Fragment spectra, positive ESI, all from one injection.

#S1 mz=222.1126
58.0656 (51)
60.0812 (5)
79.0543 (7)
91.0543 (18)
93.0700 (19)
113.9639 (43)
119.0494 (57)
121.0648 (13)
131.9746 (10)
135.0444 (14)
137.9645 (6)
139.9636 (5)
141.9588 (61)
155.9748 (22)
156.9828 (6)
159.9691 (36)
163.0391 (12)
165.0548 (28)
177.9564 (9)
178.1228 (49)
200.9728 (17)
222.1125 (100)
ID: Composition C12H16NO3+; not identified further. Confidence 1.00. It comes off at 3.5 min.
Peak assignments: 58.0656 C3H8N+; 60.0812 C3H10N+; 79.0543 C6H7+; 91.0543 C7H7+; 93.0700 C7H9+; 119.0494 C8H7O+; 121.0648 C8H9O+; 135.0444 C8H7O2+; 163.0391 C9H7O3+; 165.0548 C9H9O3+; 178.1228 C11H16NO+; 222.1125 precursor

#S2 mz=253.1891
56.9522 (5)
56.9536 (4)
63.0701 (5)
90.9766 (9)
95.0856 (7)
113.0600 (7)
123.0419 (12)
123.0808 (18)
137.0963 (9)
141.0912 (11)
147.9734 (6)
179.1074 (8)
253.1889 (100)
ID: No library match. Formula: undetermined. By mass alone: 95.0856 C7H11+. It comes off at 3.8 min.

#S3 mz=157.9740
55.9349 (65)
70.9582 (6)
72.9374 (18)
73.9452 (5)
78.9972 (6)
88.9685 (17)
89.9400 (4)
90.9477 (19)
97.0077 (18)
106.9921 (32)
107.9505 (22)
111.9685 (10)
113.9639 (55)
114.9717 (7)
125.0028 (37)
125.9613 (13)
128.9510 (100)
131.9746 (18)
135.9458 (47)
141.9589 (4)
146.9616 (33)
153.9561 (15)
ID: Reads as inorganic or metal-containing ion. Confidence 0.80. It comes off at 9.7 min.

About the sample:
Sample metadata: blank or medium control
